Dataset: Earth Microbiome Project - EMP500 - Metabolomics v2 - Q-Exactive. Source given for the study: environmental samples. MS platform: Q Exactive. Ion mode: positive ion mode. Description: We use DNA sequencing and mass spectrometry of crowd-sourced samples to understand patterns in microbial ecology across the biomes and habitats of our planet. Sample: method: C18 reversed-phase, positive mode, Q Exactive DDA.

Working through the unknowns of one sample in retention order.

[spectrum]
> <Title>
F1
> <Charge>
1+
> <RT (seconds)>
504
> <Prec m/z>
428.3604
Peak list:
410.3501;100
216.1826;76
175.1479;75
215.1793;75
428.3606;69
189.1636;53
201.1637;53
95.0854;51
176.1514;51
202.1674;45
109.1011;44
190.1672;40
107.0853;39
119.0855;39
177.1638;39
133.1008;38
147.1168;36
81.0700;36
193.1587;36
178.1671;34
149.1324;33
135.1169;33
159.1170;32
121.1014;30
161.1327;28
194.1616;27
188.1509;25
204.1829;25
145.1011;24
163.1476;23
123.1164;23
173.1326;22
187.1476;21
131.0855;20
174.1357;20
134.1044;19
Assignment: Composition C29H47O2+; not identified further. What was isolated is the M+1 isotope of that ion.

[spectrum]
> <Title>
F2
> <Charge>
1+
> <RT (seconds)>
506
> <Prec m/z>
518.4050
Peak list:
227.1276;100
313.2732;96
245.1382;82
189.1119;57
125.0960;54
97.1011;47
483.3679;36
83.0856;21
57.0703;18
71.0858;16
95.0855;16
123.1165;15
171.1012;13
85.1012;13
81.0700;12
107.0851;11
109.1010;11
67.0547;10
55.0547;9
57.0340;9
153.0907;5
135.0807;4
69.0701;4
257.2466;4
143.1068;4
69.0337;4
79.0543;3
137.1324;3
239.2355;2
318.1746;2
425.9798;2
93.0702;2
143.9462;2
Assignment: Tentative composition C28H56NO7+.

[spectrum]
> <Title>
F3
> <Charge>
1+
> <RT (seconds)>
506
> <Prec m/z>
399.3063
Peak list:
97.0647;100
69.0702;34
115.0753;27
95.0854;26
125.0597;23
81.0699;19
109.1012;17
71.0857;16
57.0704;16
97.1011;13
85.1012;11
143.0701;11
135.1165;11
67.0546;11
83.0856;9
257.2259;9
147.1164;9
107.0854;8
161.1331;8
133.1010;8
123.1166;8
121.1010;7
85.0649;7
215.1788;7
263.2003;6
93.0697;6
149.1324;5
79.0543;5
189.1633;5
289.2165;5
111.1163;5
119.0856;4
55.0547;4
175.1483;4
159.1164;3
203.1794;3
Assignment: Fragments with one fitting formula: 125.0597 C7H9O2+, 115.0753 C6H11O2+, 109.1012 C8H13+, 97.0647 C6H9O+, 95.0854 C7H11+, 81.0699 C6H9+, 71.0857 C5H11+, 69.0702 C5H9+.

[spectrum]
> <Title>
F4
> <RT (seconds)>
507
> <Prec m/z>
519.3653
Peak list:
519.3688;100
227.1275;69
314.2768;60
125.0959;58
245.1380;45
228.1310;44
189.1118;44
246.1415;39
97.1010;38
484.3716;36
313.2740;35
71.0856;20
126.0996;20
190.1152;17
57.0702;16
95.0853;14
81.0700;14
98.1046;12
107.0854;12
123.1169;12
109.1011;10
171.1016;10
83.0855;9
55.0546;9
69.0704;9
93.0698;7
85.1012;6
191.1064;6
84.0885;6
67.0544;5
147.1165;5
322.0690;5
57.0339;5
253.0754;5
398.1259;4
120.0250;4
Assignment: Fragments with one fitting formula: 125.0959 C8H13O+, 123.1169 C9H15+, 107.0854 C8H11+, 97.1010 C7H13+, 95.0853 C7H11+, 81.0700 C6H9+, 71.0856 C5H11+, 57.0702 C4H9+.

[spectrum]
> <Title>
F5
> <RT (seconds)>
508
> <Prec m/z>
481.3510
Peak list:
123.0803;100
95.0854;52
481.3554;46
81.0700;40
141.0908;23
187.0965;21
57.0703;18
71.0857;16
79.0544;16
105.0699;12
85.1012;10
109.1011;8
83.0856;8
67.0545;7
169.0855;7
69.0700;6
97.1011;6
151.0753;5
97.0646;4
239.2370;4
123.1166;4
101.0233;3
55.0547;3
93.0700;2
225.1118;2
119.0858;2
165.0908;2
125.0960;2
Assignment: Tentative composition C28H49O6+. May be an in-source fragment.

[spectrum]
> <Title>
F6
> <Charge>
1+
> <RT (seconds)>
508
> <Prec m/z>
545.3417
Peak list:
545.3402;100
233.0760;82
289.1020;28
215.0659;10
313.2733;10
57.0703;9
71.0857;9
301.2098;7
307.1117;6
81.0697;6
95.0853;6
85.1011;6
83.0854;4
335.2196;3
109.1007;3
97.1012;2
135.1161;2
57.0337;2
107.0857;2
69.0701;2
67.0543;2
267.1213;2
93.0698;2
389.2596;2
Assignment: Fragments with one fitting formula: 95.0853 C7H11+, 85.1011 C6H13+, 81.0697 C6H9+, 71.0857 C5H11+, 57.0703 C4H9+.

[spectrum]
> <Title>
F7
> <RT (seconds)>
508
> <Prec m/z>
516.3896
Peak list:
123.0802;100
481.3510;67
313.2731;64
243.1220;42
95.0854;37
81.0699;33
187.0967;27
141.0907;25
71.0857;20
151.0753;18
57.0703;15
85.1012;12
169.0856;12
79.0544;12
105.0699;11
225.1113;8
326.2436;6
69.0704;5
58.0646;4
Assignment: Tentative composition C28H54NO7+.

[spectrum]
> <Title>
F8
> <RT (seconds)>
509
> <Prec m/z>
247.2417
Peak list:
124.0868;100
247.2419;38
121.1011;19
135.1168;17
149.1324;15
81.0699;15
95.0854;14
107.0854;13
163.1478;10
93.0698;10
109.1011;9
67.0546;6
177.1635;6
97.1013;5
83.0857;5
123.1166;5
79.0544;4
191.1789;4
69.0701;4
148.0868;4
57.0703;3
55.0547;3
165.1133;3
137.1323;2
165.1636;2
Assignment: Composition C18H31+; not identified further.
Possible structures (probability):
octadeca-7,9,12-trien-6-ol, CCCCCC=CCC=CC=CC(O)CCCCC as [M+H-H2O]+ (0.16)
octadeca-9,12,15-trien-8-ol, CCC=CCC=CCC=CC(O)CCCCCCC as [M+H-H2O]+ (0.08)
octadeca-3,6,9,12-tetraene, CCC=CCC=CCC=CCC=CCCCCC as [M+H]+ (0.06)
none of these (0.70)

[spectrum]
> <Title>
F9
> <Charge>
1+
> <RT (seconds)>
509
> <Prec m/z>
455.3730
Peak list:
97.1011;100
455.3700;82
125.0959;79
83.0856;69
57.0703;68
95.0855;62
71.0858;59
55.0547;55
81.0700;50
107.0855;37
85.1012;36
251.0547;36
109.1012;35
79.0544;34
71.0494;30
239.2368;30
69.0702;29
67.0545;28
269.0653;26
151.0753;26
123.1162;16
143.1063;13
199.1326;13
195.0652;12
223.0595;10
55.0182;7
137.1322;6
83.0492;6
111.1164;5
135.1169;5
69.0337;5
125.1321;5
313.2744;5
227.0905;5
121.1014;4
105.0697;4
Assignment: Ranked ion formulas (unconfirmed): C27H51O5+, score 0.89. The first would be C27H50O5 as [M+H]+. Fragments with one fitting formula: 125.0959 C8H13O+, 97.1011 C7H13+, 95.0855 C7H11+, 83.0856 C6H11+, 81.0700 C6H9+, 71.0858 C5H11+, 57.0703 C4H9+, 55.0547 C4H7+.

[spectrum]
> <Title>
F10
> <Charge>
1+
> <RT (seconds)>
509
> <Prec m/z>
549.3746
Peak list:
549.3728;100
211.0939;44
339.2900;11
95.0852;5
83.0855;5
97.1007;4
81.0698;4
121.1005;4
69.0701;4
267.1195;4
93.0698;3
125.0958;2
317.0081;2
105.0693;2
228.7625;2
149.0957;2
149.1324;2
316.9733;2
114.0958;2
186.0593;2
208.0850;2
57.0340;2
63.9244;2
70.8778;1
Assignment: Tentative composition C30H54NaO7+.

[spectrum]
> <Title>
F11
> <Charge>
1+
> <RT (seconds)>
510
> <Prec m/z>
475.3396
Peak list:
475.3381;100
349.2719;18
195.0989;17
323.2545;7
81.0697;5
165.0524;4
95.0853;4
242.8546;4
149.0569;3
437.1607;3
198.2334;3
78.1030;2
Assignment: Ranked ion formulas (unconfirmed): C27H48NaO5+, score 0.17. Fragments with one fitting formula: 95.0853 C7H11+, 81.0697 C6H9+.

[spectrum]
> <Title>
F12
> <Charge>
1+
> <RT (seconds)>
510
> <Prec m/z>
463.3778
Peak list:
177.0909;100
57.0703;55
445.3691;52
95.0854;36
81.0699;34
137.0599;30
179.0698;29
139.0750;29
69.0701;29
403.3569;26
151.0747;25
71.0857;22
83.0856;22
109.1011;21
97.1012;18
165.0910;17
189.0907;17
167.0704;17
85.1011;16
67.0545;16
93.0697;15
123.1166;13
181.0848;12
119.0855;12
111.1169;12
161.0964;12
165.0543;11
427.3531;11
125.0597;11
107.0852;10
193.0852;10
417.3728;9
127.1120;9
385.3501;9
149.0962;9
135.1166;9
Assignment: C29H51O4+; most likely C29H50O4 as [M+H]+. No structure assigned.
Possible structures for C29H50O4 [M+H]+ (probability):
CC1=C(C)C(=O)C2(CCC(C)(O)CCCC(C)CCCC(C)CCCC(C)C)OC2(C)C1=O (0.12)
Alpha-Tocospiro A, CC(=O)C1(O)C(C)=C(C)C(=O)C12CCC(C)(CCCC(C)CCCC(C)CCCC(C)C)O2 (0.08)
CC1=C(CCC(C)(O)CCCC(C)CCCC(C)CCCC(C)C)C(=O)C2(C)OC2(C)C1=O (0.08)
CC(=O)C12OC(C)(CCCC(C)CCCC(C)CCCC(C)C)CCC1(O)C(=O)C(C)=C2C (0.06)
CC1=C(C)C(=O)C2(CCC(C)(CCCC(C)CCCC(C)CCCC(C)C)O2)C(C)(O)C1=O (0.04)
none of these (0.62)

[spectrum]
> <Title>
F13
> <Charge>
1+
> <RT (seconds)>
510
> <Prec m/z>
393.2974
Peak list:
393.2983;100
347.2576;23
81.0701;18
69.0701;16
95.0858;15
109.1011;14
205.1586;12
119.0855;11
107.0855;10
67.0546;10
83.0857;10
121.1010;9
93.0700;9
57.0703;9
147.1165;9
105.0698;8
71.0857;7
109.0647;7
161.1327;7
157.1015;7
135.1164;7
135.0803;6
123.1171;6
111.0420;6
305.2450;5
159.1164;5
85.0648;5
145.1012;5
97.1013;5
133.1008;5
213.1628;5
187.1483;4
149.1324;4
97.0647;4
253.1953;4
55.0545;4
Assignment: Tentative composition C24H41O4+.

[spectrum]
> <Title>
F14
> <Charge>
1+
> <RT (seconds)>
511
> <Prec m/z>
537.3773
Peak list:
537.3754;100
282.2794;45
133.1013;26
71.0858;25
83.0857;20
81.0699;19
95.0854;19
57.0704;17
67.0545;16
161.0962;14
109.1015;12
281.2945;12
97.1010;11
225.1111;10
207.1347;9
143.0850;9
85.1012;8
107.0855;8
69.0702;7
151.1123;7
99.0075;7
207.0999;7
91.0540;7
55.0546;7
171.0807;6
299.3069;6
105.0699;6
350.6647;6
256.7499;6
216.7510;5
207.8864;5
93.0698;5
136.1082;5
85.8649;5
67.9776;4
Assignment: Fragments with one fitting formula: 143.0850 C11H11+, 109.1015 C8H13+, 97.1010 C7H13+, 95.0854 C7H11+, 83.0857 C6H11+, 81.0699 C6H9+, 71.0858 C5H11+, 67.0545 C5H7+.

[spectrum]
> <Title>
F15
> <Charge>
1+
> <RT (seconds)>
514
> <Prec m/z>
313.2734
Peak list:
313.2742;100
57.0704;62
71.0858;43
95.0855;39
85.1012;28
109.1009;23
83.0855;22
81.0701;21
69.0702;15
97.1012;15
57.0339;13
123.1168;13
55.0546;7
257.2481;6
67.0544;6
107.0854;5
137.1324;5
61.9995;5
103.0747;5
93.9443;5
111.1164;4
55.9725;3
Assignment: Probably MG 16:0, C19H38O4, as [M+H-H2O]+.

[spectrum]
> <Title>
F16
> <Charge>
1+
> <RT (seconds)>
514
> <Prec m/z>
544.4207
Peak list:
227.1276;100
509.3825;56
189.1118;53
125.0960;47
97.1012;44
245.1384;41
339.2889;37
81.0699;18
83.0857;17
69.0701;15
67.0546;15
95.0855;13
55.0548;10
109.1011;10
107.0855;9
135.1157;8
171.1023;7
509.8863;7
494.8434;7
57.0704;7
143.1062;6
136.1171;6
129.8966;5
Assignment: Tentative composition C30H58NO7+.
